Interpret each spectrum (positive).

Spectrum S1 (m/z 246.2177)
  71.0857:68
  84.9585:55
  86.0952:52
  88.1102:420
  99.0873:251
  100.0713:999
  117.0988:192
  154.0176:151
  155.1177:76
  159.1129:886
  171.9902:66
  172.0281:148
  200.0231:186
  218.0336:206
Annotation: Small ions: 71.0857 C5H11+. No formula scored well. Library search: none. RT 151 s.

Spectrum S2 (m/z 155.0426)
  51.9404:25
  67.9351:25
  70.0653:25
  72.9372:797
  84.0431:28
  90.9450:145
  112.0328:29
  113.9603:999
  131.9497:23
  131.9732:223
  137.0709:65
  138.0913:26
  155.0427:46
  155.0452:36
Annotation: Best ion formula, uncertain: C4H8N2NaO3+. Much of the strong signal is not assigned to this ion. RT 57 s.

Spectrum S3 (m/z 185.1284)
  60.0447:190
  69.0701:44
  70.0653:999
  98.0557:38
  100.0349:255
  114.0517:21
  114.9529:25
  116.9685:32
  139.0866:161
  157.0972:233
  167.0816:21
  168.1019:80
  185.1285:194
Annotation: Likely formula C9H16N2O2 ([M+H]+, ion C9H17N2O2+). Estimated probability 0.86. RT 118 s.
Assigned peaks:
  185.1285 C9H17N2O2+ precursor
  168.1019 C9H14NO2+
  157.0972 C7H13N2O2+
  139.0866 C7H11N2O+
  70.0653 C4H8N+
  69.0701 C5H9+
  60.0447 C2H6NO+

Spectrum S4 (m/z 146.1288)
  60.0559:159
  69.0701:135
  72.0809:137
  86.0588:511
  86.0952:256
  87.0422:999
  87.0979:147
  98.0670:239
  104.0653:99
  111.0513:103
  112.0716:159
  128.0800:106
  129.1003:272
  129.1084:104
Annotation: Likely formula C6H15N3O ([M+H]+, ion C6H16N3O+). RT 49 s.

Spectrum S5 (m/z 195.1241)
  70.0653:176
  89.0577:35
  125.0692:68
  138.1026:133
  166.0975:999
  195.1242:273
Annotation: Likely formula C9H14N4O ([M+H]+, ion C9H15N4O+). Estimated probability 0.73. RT 110 s.
Assigned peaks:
  195.1242 C9H15N4O+ precursor
  166.0975 C8H12N3O+
  138.1026 C7H12N3+
  70.0653 C4H8N+

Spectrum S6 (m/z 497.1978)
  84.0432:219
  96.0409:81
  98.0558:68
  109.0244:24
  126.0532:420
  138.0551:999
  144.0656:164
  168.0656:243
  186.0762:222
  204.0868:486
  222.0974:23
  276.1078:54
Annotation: [M+H]+ of C19H32N2O13; probably (NAG)(NAM)-None, CC(=O)NC1C(OC2C(CO)OC(O)C(NC(C)=O)C2OC(C)C(=O)O)OC(CO)C(O)C1O or a near isomer. Estimated probability 0.77. RT 143 s.
Structure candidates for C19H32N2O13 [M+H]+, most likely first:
  (NAG)(NAM)-None, CC(=O)NC1C(OC2C(CO)OC(O)C(NC(C)=O)C2OC(C)C(=O)O)OC(CO)C(O)C1O (24%)
  beta-MurNAc-(1->4)-GlcpNAc, CC(=O)NC1C(O)OC(CO)C(OC2OC(CO)C(O)C(OC(C)C(=O)O)C2NC(C)=O)C1O (15%)
  other (61%)
Assigned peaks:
  204.0868 C8H14NO5+
  186.0762 C8H12NO4+
  168.0656 C8H10NO3+
  144.0656 C6H10NO3+
  138.0551 C7H8NO2+
  84.0432 C4H6NO+

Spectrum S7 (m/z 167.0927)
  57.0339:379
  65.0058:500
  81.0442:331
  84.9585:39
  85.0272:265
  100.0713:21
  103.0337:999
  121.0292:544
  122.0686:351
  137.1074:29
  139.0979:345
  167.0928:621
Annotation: Best ion formula, uncertain: C7H11N4O+. This spectrum alone may not be enough to confirm it. Much of the strong signal is not assigned to this ion. RT 60 s.

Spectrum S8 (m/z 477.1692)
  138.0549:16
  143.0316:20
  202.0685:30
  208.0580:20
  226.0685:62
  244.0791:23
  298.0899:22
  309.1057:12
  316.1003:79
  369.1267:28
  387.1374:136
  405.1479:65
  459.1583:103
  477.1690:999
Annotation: Tentatively (G)(NAM)-None, CC(=O)NC1C(O)OC(CO)C(OC2OC(CO)C(O)C(O)C2N)C1OC(C)C(=O)O (C17H30N2O12, [M+Na]+). Class: Organooxygen compounds. Estimated probability 0.56. RT 65 s.
Structure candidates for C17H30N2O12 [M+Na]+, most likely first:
  (G)(NAM)-None, CC(=O)NC1C(O)OC(CO)C(OC2OC(CO)C(O)C(O)C2N)C1OC(C)C(=O)O (56%)
  (NAG)(MUR)-None, CC(=O)NC1C(OC2C(CO)OC(O)C(N)C2OC(C)C(=O)O)OC(CO)C(O)C1O (6%)
  CC(=O)NC(C=O)C(OC(=O)C(C)OC1C(N)C(O)OC(CO)C1O)C(O)C(O)CO (3%)
  other (35%)
Assigned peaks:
  477.1690 C17H30N2NaO12+ precursor
  459.1583 C17H28N2NaO11+
  405.1479 C16H25N2O10+
  387.1374 C16H23N2O9+
  369.1267 C16H21N2O8+
  244.0791 C8H15NNaO6+
  226.0685 C8H13NNaO5+
  208.0580 C8H11NNaO4+
  202.0685 C6H13NNaO5+
  143.0316 C4H8NaO4+
  138.0549 C7H8NO2+

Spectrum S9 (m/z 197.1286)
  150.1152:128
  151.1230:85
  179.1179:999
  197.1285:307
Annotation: Likely formula C10H16N2O2 ([M+H]+, ion C10H17N2O2+). Estimated probability 0.90. RT 110 s.
Structure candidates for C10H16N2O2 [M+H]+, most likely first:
  7-(1H-imidazol-5-yl)heptanoic acid, O=C(O)CCCCCCc1cnc[nH]1 (6%)
  7-(1H-imidazol-2-yl)heptanoic acid, O=C(O)CCCCCCc1ncc[nH]1 (4%)
  other (90%)
Assigned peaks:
  197.1285 C10H17N2O2+ precursor
  179.1179 C10H15N2O+
  151.1230 C9H15N2+
  150.1152 C9H14N2+•

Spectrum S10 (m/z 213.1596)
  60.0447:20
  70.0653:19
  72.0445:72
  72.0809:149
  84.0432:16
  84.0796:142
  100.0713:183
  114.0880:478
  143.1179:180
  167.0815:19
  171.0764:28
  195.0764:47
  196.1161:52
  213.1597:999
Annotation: Small ions: 72.0809 C4H10N+, 72.0445 C3H6NO+. No formula scored well. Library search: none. RT 77 s.

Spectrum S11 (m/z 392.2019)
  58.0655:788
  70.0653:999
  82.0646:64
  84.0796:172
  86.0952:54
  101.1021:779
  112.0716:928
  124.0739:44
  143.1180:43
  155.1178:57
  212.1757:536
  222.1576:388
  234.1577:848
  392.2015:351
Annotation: Small ions: 155.1178 C8H15N2O+, 82.0646 C5H8N+, 70.0653 C4H8N+. Often a marker: 70.0653 (proline immonium); isomers are possible. No formula scored well. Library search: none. RT 114 s.

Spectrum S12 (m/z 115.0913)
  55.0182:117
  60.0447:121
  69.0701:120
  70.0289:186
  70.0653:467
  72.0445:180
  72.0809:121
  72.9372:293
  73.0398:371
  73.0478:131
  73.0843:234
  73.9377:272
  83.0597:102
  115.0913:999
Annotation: No formula scored well. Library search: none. RT 50 s.

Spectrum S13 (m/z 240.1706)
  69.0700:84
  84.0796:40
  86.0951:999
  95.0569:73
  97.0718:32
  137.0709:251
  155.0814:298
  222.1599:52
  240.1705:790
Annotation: Likely formula C12H21N3O2 ([M+H]+, ion C12H22N3O2+). Estimated probability 0.74. RT 63 s.
Structure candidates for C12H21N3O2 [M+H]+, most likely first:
  CCCc1cc(C(=O)N(C)CC(C)(C)O)n[nH]1 (14%)
  other (86%)
Assigned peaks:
  240.1705 C12H22N3O2+ precursor
  222.1599 C12H20N3O+
  155.0814 C7H11N2O2+
  137.0709 C7H9N2O+
  86.0951 C5H12N+
  69.0700 C5H9+

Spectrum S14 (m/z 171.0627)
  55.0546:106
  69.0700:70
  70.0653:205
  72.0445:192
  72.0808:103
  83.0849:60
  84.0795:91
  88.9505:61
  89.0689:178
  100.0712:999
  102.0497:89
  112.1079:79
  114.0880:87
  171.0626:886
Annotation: Small ions: 83.0849 C6H11+, 69.0700 C5H9+. No formula scored well. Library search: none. RT 134 s.

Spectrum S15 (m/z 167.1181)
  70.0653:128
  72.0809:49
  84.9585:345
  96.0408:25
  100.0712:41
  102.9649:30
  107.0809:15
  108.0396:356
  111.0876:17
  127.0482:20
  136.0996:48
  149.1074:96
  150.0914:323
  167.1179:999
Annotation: Likely formula C9H14N2O ([M+H]+, ion C9H15N2O+). RT 115 s.

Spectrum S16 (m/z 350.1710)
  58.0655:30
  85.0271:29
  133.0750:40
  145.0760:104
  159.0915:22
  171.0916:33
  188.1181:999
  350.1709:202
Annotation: Likely formula C17H23N3O5 ([M+H]+, ion C17H24N3O5+). Estimated probability 0.78. RT 133 s.
Assigned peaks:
  350.1709 C17H24N3O5+ precursor
  188.1181 C11H14N3+
  145.0760 C9H9N2+

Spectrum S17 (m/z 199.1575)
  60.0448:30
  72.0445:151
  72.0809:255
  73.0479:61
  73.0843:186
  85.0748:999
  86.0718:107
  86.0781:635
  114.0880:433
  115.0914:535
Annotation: No formula scored well. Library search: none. RT 116 s.

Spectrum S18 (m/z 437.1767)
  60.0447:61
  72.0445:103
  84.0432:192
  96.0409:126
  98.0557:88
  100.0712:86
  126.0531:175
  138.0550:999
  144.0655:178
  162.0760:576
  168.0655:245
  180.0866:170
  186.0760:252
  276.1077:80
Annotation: [M+H-H2O]+ of C17H30N2O12; a weak lead is (NAG)(MUR)-None, CC(=O)NC1C(OC2C(CO)OC(O)C(N)C2OC(C)C(=O)O)OC(CO)C(O)C1O or something close to it. Another ion of the same compound would help confirm this. Estimated probability 0.53. RT 65 s.
Assigned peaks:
  276.1077 C11H18NO7+
  186.0760 C8H12NO4+
  180.0866 C6H14NO5+
  168.0655 C8H10NO3+
  162.0760 C6H12NO4+
  144.0655 C6H10NO3+
  138.0550 C7H8NO2+
  84.0432 C4H6NO+
  72.0445 C3H6NO+
  60.0447 C2H6NO+

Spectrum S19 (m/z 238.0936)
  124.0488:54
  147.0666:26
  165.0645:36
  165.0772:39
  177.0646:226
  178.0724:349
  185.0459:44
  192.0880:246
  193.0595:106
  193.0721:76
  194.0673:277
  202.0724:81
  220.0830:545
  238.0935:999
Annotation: Tentatively Biopterin, CC(O)C(O)c1cnc2[nH]c(=N)nc(O)c2n1 (C9H11N5O3, [M+H]+). Estimated probability 0.62. RT 94 s.
Structure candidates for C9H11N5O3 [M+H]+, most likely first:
  Biopterin, CC(O)C(O)c1cnc2[nH]c(=N)nc(O)c2n1 (62%)
  7-[(1R,2S)-1,2-dihydroxypropyl]-2-imino-4aH-pteridin-4-one, CC(O)C(O)C1=NC2=NC(=N)NC(=O)C2N=C1 (15%)
  other (23%)
Assigned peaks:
  238.0935 C9H12N5O3+ precursor
  220.0830 C9H10N5O2+
  202.0724 C9H8N5O+
  194.0673 C7H8N5O2+
  193.0721 C8H9N4O2+
  192.0880 C8H10N5O+
  185.0459 C9H5N4O+
  178.0724 C7H8N5O+
  165.0772 C7H9N4O+
  165.0645 C8H9N2O2+
  147.0666 C7H7N4+

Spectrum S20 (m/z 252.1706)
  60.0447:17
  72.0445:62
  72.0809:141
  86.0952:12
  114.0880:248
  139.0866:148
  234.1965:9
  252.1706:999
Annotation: Small ions: 72.0809 C4H10N+, 72.0445 C3H6NO+. No formula scored well. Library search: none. RT 70 s.

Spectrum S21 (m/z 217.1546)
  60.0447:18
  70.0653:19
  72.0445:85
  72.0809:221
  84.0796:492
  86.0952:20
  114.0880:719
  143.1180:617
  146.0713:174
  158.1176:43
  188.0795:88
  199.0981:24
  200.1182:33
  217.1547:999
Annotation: Best ion formula, uncertain: C10H21N2O3+. This spectrum alone may not be enough to confirm it. Estimated probability 0.84. RT 107 s.
Structure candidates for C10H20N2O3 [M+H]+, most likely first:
  Valylvaline, CC(C)C(N)C(=O)NC(C(=O)O)C(C)C (18%)
  other (82%)
Assigned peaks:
  217.1547 C10H21N2O3+ precursor
  158.1176 C8H16NO2+
  143.1180 C7H15N2O+
  84.0796 C5H10N+
  72.0809 C4H10N+
  72.0445 C3H6NO+

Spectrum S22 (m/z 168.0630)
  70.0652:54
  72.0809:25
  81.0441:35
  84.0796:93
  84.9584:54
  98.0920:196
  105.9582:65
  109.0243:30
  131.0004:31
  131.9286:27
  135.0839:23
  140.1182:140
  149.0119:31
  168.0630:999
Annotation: Best ion formula, uncertain: C6H11NNaO3+. Another ion of the same compound would help confirm this. RT 131 s.

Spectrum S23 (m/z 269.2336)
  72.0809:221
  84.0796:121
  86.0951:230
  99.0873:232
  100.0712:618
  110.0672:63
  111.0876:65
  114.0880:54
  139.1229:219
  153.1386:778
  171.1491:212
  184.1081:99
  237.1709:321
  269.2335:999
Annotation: Small ions: 139.1229 C8H15N2+, 72.0809 C4H10N+. No formula scored well. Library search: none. RT 66 s.

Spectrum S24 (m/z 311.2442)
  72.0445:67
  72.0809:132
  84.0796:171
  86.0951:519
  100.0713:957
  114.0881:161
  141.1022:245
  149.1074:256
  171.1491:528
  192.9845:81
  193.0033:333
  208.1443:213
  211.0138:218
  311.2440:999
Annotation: Small ions: 72.0809 C4H10N+, 72.0445 C3H6NO+. No formula scored well. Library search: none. RT 66 s.

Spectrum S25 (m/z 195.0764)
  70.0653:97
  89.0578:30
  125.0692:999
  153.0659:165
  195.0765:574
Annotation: Composition C9H11N2O3+; not identified further. Another ion of the same compound would help confirm this. Much of the strong signal is not assigned to this ion. RT 141 s.

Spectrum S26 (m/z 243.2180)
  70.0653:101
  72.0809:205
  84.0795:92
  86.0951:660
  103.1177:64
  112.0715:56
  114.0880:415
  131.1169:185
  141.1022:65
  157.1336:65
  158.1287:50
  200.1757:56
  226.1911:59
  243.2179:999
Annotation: Likely formula C12H26N4O ([M+H]+, ion C12H27N4O+). Estimated probability 0.81. RT 61 s.
Assigned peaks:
  243.2179 C12H27N4O+ precursor
  226.1911 C12H24N3O+
  200.1757 C10H22N3O+
  158.1287 C7H16N3O+
  157.1336 C8H17N2O+
  141.1022 C7H13N2O+
  131.1169 C6H15N2O+
  86.0951 C5H12N+
  84.0795 C5H10N+
  72.0809 C4H10N+
  70.0653 C4H8N+

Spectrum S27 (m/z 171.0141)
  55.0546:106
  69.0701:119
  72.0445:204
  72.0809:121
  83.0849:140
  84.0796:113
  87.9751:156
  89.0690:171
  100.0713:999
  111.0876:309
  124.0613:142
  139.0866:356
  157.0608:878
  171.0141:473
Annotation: No formula scored well. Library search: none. RT 119 s.

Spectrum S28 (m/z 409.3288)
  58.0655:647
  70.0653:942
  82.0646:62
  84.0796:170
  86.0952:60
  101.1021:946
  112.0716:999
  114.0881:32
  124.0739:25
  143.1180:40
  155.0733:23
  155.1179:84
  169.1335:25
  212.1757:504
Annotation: Small ions: 82.0646 C5H8N+, 70.0653 C4H8N+. Often a marker: 70.0653 (proline immonium); isomers are possible. No formula scored well. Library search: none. RT 121 s.

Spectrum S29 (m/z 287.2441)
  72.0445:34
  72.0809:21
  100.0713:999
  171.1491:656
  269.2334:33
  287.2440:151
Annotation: Composition C14H31N4O2+; not identified further. Much of the strong signal is not assigned to this ion. RT 49 s.

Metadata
Organism: Caenorhabditis elegans
Acquired on: Q Exactive HF
Genotype: cest-33 mutant
Method: positive ion mode
Material: spent medium (exo-metabolome)
Dataset: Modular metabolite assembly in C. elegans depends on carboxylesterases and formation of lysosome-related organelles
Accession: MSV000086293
